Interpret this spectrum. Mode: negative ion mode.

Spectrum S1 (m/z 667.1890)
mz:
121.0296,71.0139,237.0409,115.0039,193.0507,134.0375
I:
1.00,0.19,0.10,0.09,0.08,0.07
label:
C7H5O2-,C3H3O2-,C11H9O6-,C4H3O4-,C10H9O4-,-
-> Tentative composition C30H35O17-. Energy setting: 27.5.

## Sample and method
Source given for the study: Prunus persica
Acquired on: Q Exactive
Project: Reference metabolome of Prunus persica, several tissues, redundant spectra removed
